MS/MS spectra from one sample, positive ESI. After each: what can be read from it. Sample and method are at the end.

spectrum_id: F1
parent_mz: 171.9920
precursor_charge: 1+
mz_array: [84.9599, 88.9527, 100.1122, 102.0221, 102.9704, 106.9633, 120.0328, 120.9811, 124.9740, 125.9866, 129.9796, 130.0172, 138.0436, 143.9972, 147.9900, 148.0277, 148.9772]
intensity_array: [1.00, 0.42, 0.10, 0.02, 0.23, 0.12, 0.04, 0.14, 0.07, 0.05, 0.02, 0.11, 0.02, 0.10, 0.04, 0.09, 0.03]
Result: Probably not a sample metabolite as such: calcium adduct ion, CaC4H6NO4+. (p = 0.55). Retention time: 0.5 min.

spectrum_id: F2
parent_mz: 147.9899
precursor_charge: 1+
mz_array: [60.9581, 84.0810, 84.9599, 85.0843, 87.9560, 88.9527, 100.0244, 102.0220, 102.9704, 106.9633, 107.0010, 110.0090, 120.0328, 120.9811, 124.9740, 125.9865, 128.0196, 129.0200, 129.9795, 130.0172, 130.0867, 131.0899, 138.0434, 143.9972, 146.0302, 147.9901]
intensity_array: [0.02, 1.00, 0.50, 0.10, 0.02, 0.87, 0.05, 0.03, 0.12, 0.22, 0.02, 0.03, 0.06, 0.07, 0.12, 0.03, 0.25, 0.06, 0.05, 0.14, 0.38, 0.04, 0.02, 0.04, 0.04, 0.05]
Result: Reads as inorganic or metal-containing ion. This scan alone may not settle the call. (p = 0.78). Retention time: 0.6 min.

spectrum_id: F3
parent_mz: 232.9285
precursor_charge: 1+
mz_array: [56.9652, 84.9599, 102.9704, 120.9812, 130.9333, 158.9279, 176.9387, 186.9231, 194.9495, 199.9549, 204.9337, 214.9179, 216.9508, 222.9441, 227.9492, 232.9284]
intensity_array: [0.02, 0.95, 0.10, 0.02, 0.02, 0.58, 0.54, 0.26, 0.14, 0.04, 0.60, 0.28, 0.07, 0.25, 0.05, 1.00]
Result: Reads as inorganic or metal-containing ion. (p = 0.80). Retention time: 0.6 min.

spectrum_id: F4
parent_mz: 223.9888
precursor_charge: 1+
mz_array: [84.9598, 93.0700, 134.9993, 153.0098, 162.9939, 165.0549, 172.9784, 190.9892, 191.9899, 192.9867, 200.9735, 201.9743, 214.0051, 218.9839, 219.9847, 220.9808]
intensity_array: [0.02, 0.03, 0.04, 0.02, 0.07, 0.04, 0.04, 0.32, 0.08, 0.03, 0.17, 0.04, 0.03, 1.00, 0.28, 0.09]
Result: Reads as metal adduct ion. (p = 0.58). Retention time: 0.6 min.

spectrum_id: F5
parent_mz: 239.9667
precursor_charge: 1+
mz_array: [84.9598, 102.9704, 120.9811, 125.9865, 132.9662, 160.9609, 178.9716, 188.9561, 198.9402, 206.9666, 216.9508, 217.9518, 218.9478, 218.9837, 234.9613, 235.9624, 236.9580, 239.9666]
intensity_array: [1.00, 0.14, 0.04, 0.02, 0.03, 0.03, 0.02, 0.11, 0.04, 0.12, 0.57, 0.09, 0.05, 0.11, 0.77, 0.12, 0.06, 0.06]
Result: Reads as inorganic or metal-containing ion. (p = 0.80). Retention time: 0.6 min.

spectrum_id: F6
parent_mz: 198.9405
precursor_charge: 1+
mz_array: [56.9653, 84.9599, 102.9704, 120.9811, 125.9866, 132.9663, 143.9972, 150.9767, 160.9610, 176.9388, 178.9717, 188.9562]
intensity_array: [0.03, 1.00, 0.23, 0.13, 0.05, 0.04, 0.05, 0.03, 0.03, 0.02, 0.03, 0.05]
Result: Reads as inorganic or metal-containing ion. (p = 0.80). Retention time: 0.6 min.

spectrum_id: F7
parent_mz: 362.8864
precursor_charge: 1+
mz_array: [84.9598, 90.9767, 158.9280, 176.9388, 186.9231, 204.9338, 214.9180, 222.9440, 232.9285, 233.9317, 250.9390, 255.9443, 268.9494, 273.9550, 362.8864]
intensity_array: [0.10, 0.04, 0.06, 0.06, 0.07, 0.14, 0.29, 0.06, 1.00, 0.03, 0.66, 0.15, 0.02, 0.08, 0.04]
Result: Reads as inorganic or metal-containing ion. (p = 0.80). Retention time: 0.6 min.

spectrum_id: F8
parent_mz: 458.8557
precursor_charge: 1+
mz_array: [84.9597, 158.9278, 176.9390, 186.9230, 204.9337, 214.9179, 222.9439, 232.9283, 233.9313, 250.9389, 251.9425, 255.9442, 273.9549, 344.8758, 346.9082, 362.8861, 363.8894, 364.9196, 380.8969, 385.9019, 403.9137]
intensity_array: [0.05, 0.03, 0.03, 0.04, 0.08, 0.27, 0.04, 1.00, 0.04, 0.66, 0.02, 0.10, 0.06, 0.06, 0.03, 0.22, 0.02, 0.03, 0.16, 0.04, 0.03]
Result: Reads as inorganic or metal-containing ion. (p = 0.80). Retention time: 0.6 min.

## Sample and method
Species: Rattus norvegicus
Instrument: Q Exactive
Sex: female
Study: Nicotine Feeding Response Metabolomics
